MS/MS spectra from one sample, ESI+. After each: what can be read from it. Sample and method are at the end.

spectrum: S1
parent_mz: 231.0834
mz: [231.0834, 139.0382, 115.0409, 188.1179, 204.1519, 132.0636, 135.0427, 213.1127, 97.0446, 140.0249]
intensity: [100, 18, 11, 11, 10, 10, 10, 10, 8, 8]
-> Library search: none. No confident formula. Eluted at 0.5 min.

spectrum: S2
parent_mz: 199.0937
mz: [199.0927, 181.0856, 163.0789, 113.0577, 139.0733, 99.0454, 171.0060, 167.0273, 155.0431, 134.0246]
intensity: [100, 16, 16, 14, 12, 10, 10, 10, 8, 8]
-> Ion formula probably C8H16NaO4+. A better scan would help confirm this. Eluted at 0.6 min.

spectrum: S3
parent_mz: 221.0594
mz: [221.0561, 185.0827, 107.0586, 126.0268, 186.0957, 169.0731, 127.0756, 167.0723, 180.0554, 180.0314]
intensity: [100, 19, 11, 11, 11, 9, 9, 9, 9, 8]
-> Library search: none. No confident formula. Mass differences fit HCl to 185.0827. Fragments with one fitting formula: 127.0756 C7H11O2+. Eluted at 0.7 min.

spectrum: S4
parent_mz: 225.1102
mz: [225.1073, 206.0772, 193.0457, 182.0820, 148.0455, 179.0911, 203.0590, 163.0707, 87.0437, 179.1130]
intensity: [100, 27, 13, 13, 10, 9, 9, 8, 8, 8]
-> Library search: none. No confident formula. Fragments with one fitting formula: 87.0437 C4H7O2+. Eluted at 0.7 min.

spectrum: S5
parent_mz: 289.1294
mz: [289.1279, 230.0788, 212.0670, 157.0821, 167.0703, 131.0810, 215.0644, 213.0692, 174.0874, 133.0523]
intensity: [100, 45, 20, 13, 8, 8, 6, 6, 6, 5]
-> Ion formula probably C14H17N4O3+. Confidence 0.68. Eluted at 0.7 min.
Structure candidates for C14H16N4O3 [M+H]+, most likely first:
- Piromidic acid, CCn1cc(C(=O)O)c(=O)c2cnc(N3CCCC3)nc21 (7%)
- COc1ccc(C)cc1-c1cc(N)c(C(=O)N=C(N)N)o1 (3%)
- something else (90%)
Peak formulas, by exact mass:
- 289.1279: C14H17N4O3+ precursor
- 230.0788: C11H10N4O2+•
- 174.0874: C6H12N3O3+
- 167.0703: C9H11O3+
- 133.0523: C8H7NO+•
- 131.0810: C5H11N2O2+

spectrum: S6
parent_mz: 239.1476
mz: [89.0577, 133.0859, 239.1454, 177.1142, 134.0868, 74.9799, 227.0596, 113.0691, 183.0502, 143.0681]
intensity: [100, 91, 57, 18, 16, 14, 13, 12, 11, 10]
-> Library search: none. No confident formula. Fragments with one fitting formula: 133.0859 C6H13O3+. Eluted at 0.7 min.

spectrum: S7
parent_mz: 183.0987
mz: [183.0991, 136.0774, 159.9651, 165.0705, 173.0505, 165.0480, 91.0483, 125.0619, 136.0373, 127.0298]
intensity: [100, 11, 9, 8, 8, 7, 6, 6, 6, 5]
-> Likely inorganic or metal-containing ion. A better scan would help confirm this. Confidence 0.78. Eluted at 0.7 min.

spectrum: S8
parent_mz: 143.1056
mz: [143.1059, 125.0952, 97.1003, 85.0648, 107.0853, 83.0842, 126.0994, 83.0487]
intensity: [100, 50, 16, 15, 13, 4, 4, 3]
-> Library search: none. No confident formula. Mass differences fit H2O to 125.0952, 2 H2O to 107.0853, CH2O2 to 97.1003. Fragments with one fitting formula: 97.1003 C7H13+, 85.0648 C5H9O+. Eluted at 0.8 min.

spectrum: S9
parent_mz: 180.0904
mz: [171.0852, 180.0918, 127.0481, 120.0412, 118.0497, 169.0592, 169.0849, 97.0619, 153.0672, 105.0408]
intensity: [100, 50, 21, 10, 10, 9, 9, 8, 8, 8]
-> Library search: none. No confident formula. Eluted at 0.8 min.

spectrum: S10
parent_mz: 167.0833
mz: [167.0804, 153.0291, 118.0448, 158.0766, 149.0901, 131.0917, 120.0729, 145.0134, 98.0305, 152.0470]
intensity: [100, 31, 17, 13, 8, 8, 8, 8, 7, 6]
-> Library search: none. No confident formula. Eluted at 0.8 min.

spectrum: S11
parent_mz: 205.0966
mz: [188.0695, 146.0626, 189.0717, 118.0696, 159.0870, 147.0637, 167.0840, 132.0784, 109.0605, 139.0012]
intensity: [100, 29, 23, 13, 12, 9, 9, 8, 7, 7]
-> [M+H]+ of C11H12N2O2; best candidate, uncertain: Tryptophan, NC(Cc1c[nH]c2ccccc12)C(=O)O. A better scan would help confirm this. Confidence 0.69. Eluted at 0.9 min.
Structure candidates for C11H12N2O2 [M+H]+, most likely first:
- Tryptophan, NC(Cc1c[nH]c2ccccc12)C(=O)O (69%)
- something else (31%)
Peak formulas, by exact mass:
- 188.0695: C11H10NO2+ (NH3 lost)

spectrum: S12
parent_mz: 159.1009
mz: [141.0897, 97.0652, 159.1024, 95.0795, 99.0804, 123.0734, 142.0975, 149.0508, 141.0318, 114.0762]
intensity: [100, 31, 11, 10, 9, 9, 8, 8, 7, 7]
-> Ion formula C8H15O3+; adduct and structure open. A better scan would help confirm this. Eluted at 0.9 min.

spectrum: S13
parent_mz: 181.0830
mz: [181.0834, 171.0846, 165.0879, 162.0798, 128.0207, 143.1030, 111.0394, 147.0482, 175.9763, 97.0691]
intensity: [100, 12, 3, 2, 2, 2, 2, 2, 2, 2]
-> Ion formula probably C8H14NaO3+. A better scan would help confirm this. Eluted at 0.9 min.

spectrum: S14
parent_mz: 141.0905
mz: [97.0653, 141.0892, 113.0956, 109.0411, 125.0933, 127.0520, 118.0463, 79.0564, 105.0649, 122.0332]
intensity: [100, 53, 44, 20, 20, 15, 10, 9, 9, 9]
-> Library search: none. Candidate ion formulas, none certain: C8H13O2+ 0.31. Mass differences fit CO to 113.0956. Fragments with one fitting formula: 97.0653 C6H9O+. Eluted at 1.0 min.

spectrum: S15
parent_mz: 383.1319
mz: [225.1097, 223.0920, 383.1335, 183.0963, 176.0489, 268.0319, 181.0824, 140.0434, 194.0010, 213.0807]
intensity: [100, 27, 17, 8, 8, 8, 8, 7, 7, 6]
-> Ion formula probably C16H24NaO9+. A better scan would help confirm this. Confidence 0.75. Eluted at 1.1 min.
Peak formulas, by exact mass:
- 383.1335: C16H24NaO9+ precursor
- 225.1097: C10H18NaO4+
- 181.0824: C8H14NaO3+

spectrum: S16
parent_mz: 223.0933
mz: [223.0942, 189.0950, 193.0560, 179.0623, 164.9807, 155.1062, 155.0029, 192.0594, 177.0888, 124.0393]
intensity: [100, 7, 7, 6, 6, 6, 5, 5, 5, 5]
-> Ion formula probably C10H16NaO4+. A better scan would help confirm this. Eluted at 1.1 min.

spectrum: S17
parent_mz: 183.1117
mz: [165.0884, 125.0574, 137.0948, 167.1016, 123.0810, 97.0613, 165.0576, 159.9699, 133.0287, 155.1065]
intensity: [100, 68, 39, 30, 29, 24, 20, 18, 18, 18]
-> Ion formula probably C9H15N2O2+. A better scan would help confirm this. Eluted at 1.2 min.

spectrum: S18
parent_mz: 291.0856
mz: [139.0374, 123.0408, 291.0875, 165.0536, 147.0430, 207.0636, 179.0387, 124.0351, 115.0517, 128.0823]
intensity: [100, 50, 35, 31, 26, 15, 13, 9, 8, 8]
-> Ion formula C15H15O6+; adduct and structure open. A better scan would help confirm this. Some main peaks are unassigned, so the spectrum may be mixed. Eluted at 1.2 min.

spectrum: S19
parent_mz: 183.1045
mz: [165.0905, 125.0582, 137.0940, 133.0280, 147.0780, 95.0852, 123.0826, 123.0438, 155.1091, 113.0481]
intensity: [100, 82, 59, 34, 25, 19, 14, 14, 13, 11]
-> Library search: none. No confident formula. Mass differences fit CO to 155.1091, C2H4O2 to 123.0826. Eluted at 1.3 min.

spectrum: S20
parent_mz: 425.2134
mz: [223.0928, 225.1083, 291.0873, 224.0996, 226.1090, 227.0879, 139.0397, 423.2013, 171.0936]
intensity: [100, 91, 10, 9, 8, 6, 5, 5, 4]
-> Likely formula C20H34O8 ([M+Na]+, ion C20H34NaO8+). Confidence 0.79. Eluted at 1.3 min.
Peak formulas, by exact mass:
- 227.0879: C9H16NaO5+
- 225.1083: C10H18NaO4+
- 223.0928: C10H16NaO4+
- 139.0397: C7H7O3+

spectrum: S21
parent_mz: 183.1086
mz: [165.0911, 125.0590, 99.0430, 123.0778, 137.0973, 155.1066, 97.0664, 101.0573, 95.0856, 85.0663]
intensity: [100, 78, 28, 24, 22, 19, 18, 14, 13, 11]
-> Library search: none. No confident formula. Eluted at 1.3 min.

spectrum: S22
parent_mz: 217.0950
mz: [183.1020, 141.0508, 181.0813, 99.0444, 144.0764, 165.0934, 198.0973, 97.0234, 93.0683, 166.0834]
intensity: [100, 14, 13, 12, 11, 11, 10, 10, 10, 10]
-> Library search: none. No confident formula. Fragments with one fitting formula: 99.0444 C5H7O2+. Eluted at 1.4 min.

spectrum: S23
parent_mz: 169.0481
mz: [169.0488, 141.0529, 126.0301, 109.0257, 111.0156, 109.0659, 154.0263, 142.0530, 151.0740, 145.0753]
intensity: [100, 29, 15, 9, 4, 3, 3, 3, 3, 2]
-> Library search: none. No confident formula. Mass differences fit CO to 141.0529, C2H4O2 to 109.0257. Eluted at 1.4 min.

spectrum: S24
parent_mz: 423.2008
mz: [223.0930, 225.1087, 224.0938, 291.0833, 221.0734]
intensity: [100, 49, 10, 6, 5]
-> Ion formula probably C20H32NaO8+. A better scan would help confirm this. Confidence 0.54. Eluted at 1.4 min.
Peak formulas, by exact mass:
- 291.0833: C13H16NaO6+
- 225.1087: C10H18NaO4+
- 223.0930: C10H16NaO4+

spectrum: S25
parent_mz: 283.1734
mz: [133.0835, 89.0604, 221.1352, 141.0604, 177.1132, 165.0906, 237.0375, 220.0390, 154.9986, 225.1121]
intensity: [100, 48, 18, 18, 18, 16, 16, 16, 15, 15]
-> Ion formula C12H27O7+; adduct and structure open. A better scan would help confirm this. Eluted at 1.5 min.

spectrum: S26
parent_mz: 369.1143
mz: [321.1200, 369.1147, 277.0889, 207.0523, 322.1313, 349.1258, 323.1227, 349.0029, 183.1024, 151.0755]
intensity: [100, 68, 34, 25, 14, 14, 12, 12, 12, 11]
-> Ion formula probably C15H22NaO9+. A better scan would help confirm this. Eluted at 1.7 min.

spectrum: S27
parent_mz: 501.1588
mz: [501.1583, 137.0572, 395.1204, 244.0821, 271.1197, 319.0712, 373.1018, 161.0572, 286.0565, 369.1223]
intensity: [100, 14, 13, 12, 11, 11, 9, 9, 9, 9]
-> Ion formula probably C20H30NaO13+. A better scan would help confirm this. Eluted at 1.7 min.

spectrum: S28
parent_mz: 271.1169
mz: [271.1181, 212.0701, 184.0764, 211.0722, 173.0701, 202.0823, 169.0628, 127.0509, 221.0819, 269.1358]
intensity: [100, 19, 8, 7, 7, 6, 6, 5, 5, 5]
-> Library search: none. No confident formula. Eluted at 1.7 min.

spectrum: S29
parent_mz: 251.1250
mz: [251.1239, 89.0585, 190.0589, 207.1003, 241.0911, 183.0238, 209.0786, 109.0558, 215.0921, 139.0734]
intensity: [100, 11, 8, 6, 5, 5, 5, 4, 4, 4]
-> Ion formula probably C12H20NaO4+. Eluted at 1.7 min.

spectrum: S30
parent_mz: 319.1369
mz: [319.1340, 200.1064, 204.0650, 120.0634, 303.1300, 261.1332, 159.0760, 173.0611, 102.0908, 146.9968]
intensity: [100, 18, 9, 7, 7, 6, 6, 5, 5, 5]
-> Ion formula probably C12H24NaO8+. A better scan would help confirm this. Eluted at 1.8 min.

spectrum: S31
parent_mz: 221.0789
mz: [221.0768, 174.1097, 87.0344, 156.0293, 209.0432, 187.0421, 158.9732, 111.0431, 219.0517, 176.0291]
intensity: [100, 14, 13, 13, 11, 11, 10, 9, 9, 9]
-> Ion formula probably C10H14NaO4+. A better scan would help confirm this. Eluted at 1.8 min.

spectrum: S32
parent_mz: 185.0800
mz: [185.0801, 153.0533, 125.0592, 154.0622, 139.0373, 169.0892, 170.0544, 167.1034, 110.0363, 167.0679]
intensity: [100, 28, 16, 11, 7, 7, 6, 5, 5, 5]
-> Ion formula probably C9H13O4+. Eluted at 1.8 min.

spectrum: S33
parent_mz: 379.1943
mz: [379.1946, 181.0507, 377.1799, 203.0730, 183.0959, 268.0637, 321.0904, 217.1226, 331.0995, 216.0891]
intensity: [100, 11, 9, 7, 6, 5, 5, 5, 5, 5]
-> Ion formula C15H32NaO9+; adduct and structure open. Another ion of the same compound would help confirm this. Eluted at 1.9 min.

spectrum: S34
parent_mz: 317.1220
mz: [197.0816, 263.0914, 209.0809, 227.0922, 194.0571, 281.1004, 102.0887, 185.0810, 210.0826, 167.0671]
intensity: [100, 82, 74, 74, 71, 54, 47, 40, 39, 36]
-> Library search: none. No confident formula. Mass differences fit 2 H2O to 281.1004. Eluted at 1.9 min.
